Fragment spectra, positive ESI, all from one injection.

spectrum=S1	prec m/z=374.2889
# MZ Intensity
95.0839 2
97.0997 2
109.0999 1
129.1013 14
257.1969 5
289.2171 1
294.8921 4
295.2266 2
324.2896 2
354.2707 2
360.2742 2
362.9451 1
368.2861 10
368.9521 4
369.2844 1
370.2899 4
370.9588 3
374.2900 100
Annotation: Fragments with one fitting formula: 97.0997 C7H13+. Formula: undetermined. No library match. Observed at 361 s.

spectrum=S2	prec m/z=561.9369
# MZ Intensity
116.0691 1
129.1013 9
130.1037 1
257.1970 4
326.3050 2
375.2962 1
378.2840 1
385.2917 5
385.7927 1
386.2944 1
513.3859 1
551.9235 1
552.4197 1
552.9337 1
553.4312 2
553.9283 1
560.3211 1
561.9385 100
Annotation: Fragments with one fitting formula: 116.0691 C5H10NO2+. Formula: undetermined. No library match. Observed at 376 s.

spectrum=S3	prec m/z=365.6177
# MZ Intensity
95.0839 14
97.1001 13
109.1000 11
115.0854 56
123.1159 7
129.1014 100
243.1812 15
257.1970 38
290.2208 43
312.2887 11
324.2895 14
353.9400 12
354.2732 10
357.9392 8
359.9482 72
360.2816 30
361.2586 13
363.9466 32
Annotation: Fragments with one fitting formula: 115.0854 C5H11N2O+, 97.1001 C7H13+. Formula: undetermined. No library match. Observed at 364 s.

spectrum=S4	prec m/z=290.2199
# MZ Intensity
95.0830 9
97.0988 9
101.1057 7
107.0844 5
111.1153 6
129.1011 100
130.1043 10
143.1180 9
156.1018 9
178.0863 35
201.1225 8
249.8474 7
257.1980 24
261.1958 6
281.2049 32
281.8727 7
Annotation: Fragments with one fitting formula: 111.1153 C8H15+, 101.1057 C5H13N2+, 97.0988 C7H13+. Formula: undetermined. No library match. Observed at 346 s.

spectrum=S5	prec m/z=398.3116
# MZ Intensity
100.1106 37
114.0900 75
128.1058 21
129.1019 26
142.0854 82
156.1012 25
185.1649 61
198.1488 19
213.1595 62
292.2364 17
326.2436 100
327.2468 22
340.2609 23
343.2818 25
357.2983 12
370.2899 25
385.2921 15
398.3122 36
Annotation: Fragments with one fitting formula: 100.1106 C6H14N+. Formula: undetermined. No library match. Observed at 357 s.

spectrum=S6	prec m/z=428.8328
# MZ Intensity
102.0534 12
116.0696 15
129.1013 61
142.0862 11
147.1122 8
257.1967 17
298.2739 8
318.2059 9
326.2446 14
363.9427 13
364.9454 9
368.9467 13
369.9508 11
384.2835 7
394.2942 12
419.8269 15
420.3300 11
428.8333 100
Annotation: Fragments with one fitting formula: 116.0696 C5H10NO2+, 102.0534 C4H8NO2+. Formula: undetermined. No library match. Observed at 371 s.

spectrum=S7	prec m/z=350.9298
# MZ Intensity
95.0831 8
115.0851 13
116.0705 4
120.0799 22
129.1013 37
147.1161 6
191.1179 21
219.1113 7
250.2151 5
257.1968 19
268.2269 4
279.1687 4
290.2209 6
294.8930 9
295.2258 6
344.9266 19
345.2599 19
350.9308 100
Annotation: Fragments with one fitting formula: 116.0705 C5H10NO2+, 115.0851 C5H11N2O+. Formula: undetermined. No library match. Observed at 355 s.

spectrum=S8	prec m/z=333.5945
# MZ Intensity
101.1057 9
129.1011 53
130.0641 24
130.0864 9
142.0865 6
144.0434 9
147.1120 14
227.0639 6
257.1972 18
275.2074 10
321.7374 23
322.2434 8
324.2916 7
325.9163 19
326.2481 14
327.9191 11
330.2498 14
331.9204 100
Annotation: Fragments with one fitting formula: 101.1057 C5H13N2+. Formula: undetermined. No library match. Observed at 368 s.

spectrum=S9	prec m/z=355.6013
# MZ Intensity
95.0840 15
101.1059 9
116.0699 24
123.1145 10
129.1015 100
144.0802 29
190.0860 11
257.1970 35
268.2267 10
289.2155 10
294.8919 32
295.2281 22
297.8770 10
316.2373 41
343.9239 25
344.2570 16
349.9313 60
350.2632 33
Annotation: Fragments with one fitting formula: 116.0699 C5H10NO2+, 101.1059 C5H13N2+. Formula: undetermined. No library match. Observed at 363 s.

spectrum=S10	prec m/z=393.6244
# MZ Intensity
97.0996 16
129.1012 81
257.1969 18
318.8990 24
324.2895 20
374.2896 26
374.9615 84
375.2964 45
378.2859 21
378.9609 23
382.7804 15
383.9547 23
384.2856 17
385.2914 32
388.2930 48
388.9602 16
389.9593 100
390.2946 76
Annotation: Fragments with one fitting formula: 97.0996 C7H13+. Formula: undetermined. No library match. Observed at 374 s.

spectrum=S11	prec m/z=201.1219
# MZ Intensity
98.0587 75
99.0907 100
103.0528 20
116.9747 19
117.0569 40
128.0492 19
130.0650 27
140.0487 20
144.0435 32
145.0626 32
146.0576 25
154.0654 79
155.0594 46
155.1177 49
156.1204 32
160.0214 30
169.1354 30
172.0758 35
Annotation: Ion formula probably C9H17N2O3+. Some main peaks are unassigned, so the spectrum may be mixed. Observed at 349 s.

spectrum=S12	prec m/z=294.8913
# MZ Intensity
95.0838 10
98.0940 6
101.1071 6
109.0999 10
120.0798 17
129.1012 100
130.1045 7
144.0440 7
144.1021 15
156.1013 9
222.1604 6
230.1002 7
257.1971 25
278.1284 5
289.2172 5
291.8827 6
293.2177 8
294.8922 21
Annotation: Formula: undetermined. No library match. Observed at 356 s.

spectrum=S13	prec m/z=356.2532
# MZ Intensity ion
95.0847 6 C7H11+
98.0950 28 C6H12N+
100.1105 100 C6H14N+
114.0895 14 C6H12NO+
120.0795 8 C8H10N+
128.1054 19 C7H14NO+
129.1016 26
154.1586 100 C10H20N+
155.1614 13
191.1197 5
197.1651 15 C11H21N2O+ (C7H13NO3 lost)
209.1267 7 C11H17N2O2+ (C7H17NO2 lost)
211.1810 21 C12H23N2O+ (C6H11NO3 lost)
239.1744 11 C13H23N2O2+ (C5H11NO2 lost)
243.1699 59 C12H23N2O3+ (C6H11NO lost)
244.1738 11
257.1977 5 C17H25N2+ (CH9NO4 lost)
356.2558 8 precursor
Annotation: Ion C18H34N3O4+, likely [M+H]+ of C18H33N3O4; structure open. This scan alone may not settle the call. Estimated probability 0.72. Observed at 346 s.

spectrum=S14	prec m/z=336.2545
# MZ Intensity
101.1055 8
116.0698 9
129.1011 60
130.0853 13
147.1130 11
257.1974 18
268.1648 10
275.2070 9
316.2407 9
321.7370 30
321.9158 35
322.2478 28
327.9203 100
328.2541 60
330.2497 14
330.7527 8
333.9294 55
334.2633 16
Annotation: Ion formula probably C20H34NO3+. This scan alone may not settle the call. Some main peaks are unassigned, so the spectrum may be mixed. Observed at 363 s.

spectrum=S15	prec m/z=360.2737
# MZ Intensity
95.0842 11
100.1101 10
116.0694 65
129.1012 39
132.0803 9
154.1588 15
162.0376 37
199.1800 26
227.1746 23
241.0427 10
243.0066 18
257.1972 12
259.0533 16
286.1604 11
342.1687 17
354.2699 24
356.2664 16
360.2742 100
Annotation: Fragments with one fitting formula: 154.1588 C10H20N+, 116.0694 C5H10NO2+, 100.1101 C6H14N+. Formula: undetermined. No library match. Observed at 355 s.

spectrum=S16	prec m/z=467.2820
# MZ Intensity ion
95.0838 10
101.1057 9 C5H13N2+
116.0694 24 C5H10NO2+
128.1063 43 C7H14NO+
129.1013 100
130.0632 7
132.1012 32 C6H14NO2+
156.0772 8
156.1014 19 C8H14NO2+
195.1487 9 C11H19N2O+
257.1973 28
321.1962 8
354.2008 23
374.2887 27 C20H40NO5+ (CN3NaO lost)
385.2921 31
385.7934 7
386.2914 8
467.2833 45 precursor
Annotation: Ion formula probably C21H40N4NaO6+. Another ion of the same compound would help confirm this. Estimated probability 0.60. Observed at 352 s.

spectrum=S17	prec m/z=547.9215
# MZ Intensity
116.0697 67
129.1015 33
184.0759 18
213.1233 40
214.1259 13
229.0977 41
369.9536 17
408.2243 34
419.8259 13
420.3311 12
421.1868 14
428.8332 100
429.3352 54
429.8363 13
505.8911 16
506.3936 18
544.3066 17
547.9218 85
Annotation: Fragments with one fitting formula: 116.0697 C5H10NO2+. Formula: undetermined. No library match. Observed at 367 s.

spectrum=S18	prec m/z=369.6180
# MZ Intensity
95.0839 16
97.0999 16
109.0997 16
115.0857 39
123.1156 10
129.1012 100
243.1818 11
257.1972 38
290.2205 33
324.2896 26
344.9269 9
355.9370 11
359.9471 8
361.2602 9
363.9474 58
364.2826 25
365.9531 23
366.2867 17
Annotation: Fragments with one fitting formula: 115.0857 C5H11N2O+, 97.0999 C7H13+. Formula: undetermined. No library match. Observed at 366 s.

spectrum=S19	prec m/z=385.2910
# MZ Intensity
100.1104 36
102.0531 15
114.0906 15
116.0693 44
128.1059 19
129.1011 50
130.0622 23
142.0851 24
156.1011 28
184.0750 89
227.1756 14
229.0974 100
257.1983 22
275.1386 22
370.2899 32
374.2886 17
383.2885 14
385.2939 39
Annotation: Fragments with one fitting formula: 116.0693 C5H10NO2+, 102.0531 C4H8NO2+, 100.1104 C6H14N+. Formula: undetermined. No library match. Observed at 356 s.

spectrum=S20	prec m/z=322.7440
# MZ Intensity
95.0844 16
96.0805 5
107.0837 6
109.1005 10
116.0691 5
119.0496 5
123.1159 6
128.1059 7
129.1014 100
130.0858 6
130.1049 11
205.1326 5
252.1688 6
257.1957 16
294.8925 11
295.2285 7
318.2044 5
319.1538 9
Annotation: Fragments with one fitting formula: 116.0691 C5H10NO2+. Formula: undetermined. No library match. Observed at 373 s.

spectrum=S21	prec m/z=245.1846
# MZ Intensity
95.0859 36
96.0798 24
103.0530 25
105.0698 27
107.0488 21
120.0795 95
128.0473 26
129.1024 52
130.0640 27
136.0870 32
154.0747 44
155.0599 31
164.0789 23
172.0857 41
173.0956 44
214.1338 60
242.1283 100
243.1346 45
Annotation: Fragments with one fitting formula: 95.0859 C7H11+. Formula: undetermined. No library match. Observed at 348 s.

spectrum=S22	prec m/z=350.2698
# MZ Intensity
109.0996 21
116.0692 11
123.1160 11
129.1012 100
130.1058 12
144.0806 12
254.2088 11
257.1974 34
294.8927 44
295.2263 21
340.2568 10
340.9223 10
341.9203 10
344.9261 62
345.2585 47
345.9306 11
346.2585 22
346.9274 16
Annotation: Ion formula probably C21H36NO3+. This scan alone may not settle the call. Some main peaks are unassigned, so the spectrum may be mixed. Observed at 361 s.

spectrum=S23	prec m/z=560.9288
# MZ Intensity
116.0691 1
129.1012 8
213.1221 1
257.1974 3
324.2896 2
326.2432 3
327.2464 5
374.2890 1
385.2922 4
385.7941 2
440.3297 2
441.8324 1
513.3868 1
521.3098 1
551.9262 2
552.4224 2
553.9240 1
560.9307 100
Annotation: Fragments with one fitting formula: 116.0691 C5H10NO2+. Formula: undetermined. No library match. Observed at 354 s.

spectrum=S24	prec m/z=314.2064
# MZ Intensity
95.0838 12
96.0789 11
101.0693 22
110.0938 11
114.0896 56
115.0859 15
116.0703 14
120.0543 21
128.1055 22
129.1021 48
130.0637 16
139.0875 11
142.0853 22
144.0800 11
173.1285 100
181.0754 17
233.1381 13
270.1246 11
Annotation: Fragments with one fitting formula: 139.0875 C7H11N2O+, 116.0703 C5H10NO2+, 115.0859 C5H11N2O+, 101.0693 C4H9N2O+. Formula candidates: C15H28N3O4+ (score 0.18, explains 88%). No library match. Observed at 349 s.

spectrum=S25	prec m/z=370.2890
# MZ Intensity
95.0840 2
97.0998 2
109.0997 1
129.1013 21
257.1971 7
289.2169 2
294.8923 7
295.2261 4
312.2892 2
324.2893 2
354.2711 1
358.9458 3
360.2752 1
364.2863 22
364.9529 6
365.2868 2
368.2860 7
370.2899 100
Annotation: Fragments with one fitting formula: 97.0998 C7H13+. Formula: undetermined. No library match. Observed at 359 s.

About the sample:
Organism: Photorhabdus or Xenorhabdus
MS platform: impact
Preparation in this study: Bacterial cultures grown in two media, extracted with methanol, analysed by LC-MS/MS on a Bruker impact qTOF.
Extract: methanol
Material: bacterial culture extract
Method: Bruker impact qTOF LC-MS/MS
Title: PhotoXeno Thai screen
Accession: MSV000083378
